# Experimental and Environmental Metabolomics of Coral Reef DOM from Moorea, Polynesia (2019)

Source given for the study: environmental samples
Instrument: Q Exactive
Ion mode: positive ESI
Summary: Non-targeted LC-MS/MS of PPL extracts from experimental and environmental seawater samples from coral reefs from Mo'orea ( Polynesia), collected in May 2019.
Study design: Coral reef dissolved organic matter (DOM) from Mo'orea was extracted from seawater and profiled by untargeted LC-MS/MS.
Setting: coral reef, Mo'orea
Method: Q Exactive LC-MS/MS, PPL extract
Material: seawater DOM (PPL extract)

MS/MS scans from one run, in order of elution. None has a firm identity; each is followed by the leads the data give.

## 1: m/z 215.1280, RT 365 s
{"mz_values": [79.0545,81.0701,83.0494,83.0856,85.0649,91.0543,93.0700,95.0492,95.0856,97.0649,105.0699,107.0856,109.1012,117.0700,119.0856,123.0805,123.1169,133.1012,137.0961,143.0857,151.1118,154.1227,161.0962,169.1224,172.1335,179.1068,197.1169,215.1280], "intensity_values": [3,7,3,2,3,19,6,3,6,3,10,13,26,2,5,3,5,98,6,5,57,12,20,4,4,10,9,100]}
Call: Tentatively the lipid FA 11:2;O2 (C11H18O4, [M+H]+).
Peaks: 81.0701 C6H9+; 91.0543 C7H7+; 93.0700 C7H9+; 95.0856 C7H11+; 105.0699 C8H9+; 107.0856 C8H11+; 109.1012 C8H13+; 119.0856 C9H11+; 123.1169 C9H15+; 133.1012 C10H13+; 137.0961 C9H13O+; 143.0857 C11H11+; 151.1118 C10H15O+; 161.0962 C11H13O+; 169.1224 C10H17O2+; 179.1068 C11H15O2+; 197.1169 C11H17O3+; 215.1280 C11H19O4+ precursor

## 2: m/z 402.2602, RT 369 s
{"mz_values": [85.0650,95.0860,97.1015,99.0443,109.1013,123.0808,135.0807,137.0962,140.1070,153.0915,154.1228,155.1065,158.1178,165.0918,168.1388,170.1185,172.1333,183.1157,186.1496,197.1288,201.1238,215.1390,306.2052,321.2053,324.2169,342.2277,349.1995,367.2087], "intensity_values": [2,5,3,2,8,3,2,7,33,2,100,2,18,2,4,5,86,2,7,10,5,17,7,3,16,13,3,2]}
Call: Ion formula probably C19H36N3O6+.
Peaks: 95.0860 C7H11+; 109.1013 C8H13+; 137.0962 C9H13O+; 140.1070 C8H14NO+; 154.1228 C9H16NO+; 158.1178 C8H16NO2+; 170.1185 C9H16NO2+; 172.1333 C9H18NO2+; 186.1496 C10H20NO2+; 197.1288 C10H17N2O2+; 201.1238 C9H17N2O3+; 215.1390 C10H19N2O3+; 324.2169 C18H30NO4+; 342.2277 C18H32NO5+

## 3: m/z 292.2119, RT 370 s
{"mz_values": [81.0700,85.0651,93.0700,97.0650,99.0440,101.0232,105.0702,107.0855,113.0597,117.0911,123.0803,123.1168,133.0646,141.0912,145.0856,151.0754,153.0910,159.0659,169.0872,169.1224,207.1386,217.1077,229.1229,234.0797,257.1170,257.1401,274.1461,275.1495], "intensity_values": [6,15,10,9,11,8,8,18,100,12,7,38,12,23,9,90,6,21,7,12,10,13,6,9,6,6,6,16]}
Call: C14H30NO5+; most likely C14H26O5 as [M+NH4]+. No structure assigned.
Peaks: 81.0700 C6H9+; 85.0651 C5H9O+; 93.0700 C7H9+; 97.0650 C6H9O+; 99.0440 C5H7O2+; 101.0232 C4H5O3+; 105.0702 C8H9+; 107.0855 C8H11+; 113.0597 C6H9O2+; 117.0911 C6H13O2+; 123.0803 C8H11O+; 123.1168 C9H15+; 133.0646 C9H9O+; 141.0912 C8H13O2+; 145.0856 C7H13O3+; 151.0754 C9H11O2+; 153.0910 C9H13O2+; 159.0659 C7H11O4+; 207.1386 C13H19O2+
